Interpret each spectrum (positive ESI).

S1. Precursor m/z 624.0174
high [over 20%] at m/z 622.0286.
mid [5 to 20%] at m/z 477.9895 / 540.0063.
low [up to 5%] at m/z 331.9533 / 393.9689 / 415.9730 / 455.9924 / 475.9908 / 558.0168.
Reads as inorganic or metal-containing ion. A better scan would help confirm this. Retention 4.2 min.

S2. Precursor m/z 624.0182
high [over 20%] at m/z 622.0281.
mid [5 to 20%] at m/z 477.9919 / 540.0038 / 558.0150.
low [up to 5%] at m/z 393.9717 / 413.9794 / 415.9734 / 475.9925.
Reads as inorganic or metal-containing ion. A better scan would help confirm this. Retention 3.8 min.

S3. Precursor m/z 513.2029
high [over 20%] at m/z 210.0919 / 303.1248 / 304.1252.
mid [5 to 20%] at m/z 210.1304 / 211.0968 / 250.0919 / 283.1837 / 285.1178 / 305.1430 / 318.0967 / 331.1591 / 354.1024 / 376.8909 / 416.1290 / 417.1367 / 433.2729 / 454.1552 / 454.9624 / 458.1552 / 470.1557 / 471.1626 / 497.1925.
Candidate ion formulas, none certain: C27H33N2O6S+ (93% of fragment height). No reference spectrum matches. Retention 4.4 min.

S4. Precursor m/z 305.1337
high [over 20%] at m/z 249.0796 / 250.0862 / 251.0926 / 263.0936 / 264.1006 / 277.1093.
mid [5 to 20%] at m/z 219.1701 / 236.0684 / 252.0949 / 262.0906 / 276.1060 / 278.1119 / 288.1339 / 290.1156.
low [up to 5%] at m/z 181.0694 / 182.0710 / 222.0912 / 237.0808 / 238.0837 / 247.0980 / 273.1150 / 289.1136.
Candidate ion formulas, none certain: C17H21O5+ (70% of fragment height). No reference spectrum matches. Retention 4.6 min.

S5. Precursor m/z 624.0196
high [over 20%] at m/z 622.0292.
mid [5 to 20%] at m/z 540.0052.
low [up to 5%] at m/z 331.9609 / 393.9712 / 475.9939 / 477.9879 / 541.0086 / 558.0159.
Reads as inorganic or metal-containing ion. A better scan would help confirm this. Retention 4.5 min.

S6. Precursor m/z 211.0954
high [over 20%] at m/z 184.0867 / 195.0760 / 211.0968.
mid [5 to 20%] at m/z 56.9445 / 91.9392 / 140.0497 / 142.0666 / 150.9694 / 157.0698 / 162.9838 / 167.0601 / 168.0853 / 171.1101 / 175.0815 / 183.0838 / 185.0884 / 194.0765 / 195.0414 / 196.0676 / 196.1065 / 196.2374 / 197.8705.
[M+H]+ of C12H10N4; best candidate, uncertain: 2,3-Phenazinediamine, Nc1cc2nc3ccccc3nc2cc1N. Retention 5.0 min.

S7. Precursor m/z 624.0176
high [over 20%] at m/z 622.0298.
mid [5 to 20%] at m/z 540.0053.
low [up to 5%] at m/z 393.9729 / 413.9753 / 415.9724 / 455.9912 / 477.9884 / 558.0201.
Reads as inorganic or metal-containing ion. A better scan would help confirm this. Retention 4.6 min.

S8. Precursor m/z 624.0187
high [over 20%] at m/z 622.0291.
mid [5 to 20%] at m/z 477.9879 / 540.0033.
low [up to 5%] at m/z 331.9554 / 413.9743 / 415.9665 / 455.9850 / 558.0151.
Reads as inorganic or metal-containing ion. A better scan would help confirm this. Retention 4.0 min.

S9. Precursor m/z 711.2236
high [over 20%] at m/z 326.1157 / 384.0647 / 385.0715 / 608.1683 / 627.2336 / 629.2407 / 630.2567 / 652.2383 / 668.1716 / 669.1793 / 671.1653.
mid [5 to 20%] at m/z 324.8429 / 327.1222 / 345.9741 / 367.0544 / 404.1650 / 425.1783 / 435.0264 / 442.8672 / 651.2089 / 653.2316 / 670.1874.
Precursor loses C3H6 to 669.1793, C2H4O2 to 651.2089. No formula scored well. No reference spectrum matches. Retention 6.2 min.

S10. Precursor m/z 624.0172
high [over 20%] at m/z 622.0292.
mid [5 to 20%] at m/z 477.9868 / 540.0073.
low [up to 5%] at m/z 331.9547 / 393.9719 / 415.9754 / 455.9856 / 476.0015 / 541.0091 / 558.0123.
Reads as inorganic or metal-containing ion. A better scan would help confirm this. Retention 4.3 min.

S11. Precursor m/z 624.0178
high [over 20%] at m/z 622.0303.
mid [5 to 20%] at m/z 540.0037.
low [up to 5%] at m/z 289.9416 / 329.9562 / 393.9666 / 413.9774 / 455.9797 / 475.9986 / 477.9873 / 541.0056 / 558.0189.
Reads as inorganic or metal-containing ion. A better scan would help confirm this. Retention 4.5 min.

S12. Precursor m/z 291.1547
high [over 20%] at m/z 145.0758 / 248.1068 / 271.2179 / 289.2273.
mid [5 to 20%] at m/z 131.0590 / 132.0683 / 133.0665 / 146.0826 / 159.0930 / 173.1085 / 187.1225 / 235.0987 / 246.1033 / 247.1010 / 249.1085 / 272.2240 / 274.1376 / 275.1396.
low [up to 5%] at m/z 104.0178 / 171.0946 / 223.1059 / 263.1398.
Reads as metal adduct ion. A better scan would help confirm this. Retention 4.3 min.

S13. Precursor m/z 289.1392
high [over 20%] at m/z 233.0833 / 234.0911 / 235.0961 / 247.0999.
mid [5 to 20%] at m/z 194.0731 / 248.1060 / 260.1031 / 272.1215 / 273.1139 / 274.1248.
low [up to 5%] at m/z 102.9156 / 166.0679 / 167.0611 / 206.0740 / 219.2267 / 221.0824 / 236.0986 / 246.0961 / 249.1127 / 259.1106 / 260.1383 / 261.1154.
Likely formula C18H16N4 ([M+H]+, ion C18H17N4+). Retention 5.5 min.
Fragment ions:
273.1139 = C17H13N4+ (CH4 lost)
247.0999 = C15H11N4+ (C3H6 lost)
233.0833 = C14H9N4+ (C4H8 lost)
221.0824 = C13H9N4+ (C5H8 lost)
194.0731 = C12H8N3+ (C6H9N lost)
167.0611 = C11H7N2+

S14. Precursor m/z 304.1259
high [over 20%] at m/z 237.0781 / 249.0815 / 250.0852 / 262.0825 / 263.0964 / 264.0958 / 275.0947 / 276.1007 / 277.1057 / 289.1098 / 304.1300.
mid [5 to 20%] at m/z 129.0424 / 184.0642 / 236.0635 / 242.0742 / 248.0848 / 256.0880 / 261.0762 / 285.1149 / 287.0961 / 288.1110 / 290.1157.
Precursor loses C3H6 to 262.0825, C5H8 to 236.0635. No formula scored well. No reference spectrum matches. Retention 6.2 min.

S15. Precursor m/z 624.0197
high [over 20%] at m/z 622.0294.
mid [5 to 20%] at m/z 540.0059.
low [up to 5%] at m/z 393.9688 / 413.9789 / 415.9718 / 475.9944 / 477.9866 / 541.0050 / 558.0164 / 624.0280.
Reads as inorganic or metal-containing ion. A better scan would help confirm this. Retention 4.3 min.

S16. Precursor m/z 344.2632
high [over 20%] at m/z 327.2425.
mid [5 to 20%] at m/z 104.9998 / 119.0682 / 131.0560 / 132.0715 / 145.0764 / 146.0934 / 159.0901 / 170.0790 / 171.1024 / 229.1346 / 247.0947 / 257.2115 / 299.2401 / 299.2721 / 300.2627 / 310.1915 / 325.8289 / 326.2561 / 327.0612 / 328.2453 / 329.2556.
No formula scored well. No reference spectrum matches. Retention 4.7 min.

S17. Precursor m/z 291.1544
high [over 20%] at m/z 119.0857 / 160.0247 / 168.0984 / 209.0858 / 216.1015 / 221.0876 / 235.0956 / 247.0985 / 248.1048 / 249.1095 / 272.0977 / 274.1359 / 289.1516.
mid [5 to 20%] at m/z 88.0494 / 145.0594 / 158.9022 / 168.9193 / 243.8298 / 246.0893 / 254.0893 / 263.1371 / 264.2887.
By mass alone: 145.0594 C5H9N2O3+. No formula scored well. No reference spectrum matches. Retention 6.2 min.

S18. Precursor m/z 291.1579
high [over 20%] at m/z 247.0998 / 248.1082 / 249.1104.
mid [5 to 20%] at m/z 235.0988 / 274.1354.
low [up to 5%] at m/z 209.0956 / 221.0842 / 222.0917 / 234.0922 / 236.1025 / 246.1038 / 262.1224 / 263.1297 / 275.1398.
Likely formula C18H18N4 ([M+H]+, ion C18H19N4+). Retention 3.8 min.
Fragment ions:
274.1354 = C18H16N3+ (NH3 lost)
247.0998 = C15H11N4+ (C3H8 lost)
246.1038 = C16H12N3+ (C2H7N lost)
235.0988 = C14H11N4+ (C4H8 lost)
Chance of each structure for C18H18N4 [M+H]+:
0.23 spiro[1,3-dihydroimidazo[4,5-b]phenazine-2,1'-cyclohexane], c1ccc2nc3cc4c(cc3nc2c1)NC1(CCCCC1)N4
0.77 other

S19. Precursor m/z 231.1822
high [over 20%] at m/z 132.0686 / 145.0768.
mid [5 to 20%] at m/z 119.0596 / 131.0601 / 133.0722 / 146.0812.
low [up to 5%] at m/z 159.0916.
[M+H]+ of C15H22N2; best candidate, uncertain: 2-octyl-1H-benzimidazole, CCCCCCCCc1nc2ccccc2[nH]1. Class: Benzimidazoles. Retention 4.7 min.
Fragment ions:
159.0916 = C10H11N2+ (C5H12 lost)
145.0768 = C9H9N2+ (C6H14 lost)
131.0601 = C8H7N2+
119.0596 = C7H7N2+
Chance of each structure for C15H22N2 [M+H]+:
0.68 2-octyl-1H-benzimidazole, CCCCCCCCc1nc2ccccc2[nH]1
0.32 other

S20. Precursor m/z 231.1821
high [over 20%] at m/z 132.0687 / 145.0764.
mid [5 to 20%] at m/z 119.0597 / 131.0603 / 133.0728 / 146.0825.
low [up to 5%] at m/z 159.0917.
[M+H]+ of C15H22N2; best candidate, uncertain: 2-octyl-1H-benzimidazole, CCCCCCCCc1nc2ccccc2[nH]1. Class: Benzimidazoles. A better scan would help confirm this. Retention 4.7 min.
Fragment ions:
159.0917 = C10H11N2+ (C5H12 lost)
145.0764 = C9H9N2+ (C6H14 lost)
131.0603 = C8H7N2+
119.0597 = C7H7N2+
Chance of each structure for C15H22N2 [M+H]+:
0.62 2-octyl-1H-benzimidazole, CCCCCCCCc1nc2ccccc2[nH]1
0.38 other

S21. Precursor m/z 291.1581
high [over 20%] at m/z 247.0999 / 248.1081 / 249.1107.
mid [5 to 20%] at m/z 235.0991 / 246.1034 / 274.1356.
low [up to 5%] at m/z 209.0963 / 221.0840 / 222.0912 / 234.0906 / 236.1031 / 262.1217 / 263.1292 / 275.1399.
Likely formula C18H18N4 ([M+H]+, ion C18H19N4+). Retention 3.8 min.
Fragment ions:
274.1356 = C18H16N3+ (NH3 lost)
247.0999 = C15H11N4+ (C3H8 lost)
246.1034 = C16H12N3+ (C2H7N lost)
235.0991 = C14H11N4+ (C4H8 lost)
221.0840 = C13H9N4+ (C5H10 lost)
Chance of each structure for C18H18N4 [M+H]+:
0.23 spiro[1,3-dihydroimidazo[4,5-b]phenazine-2,1'-cyclohexane], c1ccc2nc3cc4c(cc3nc2c1)NC1(CCCCC1)N4
0.77 other

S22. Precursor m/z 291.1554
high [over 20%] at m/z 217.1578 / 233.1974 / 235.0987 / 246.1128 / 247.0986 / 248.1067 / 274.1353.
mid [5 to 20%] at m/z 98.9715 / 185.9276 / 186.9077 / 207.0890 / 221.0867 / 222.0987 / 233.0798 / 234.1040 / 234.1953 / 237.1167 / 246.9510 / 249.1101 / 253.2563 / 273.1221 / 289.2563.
Precursor loses C2H2O3 to 217.1578. Candidate ion formulas, none certain: C17H23O4+ (42% of fragment height). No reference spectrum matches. Retention 5.9 min.

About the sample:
Instrument: impact
Sample: material: sea surface water; extract: C18 solid-phase filter; method: injection 20 uL
Project: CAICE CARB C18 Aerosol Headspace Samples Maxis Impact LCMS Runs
Tags: CAICE
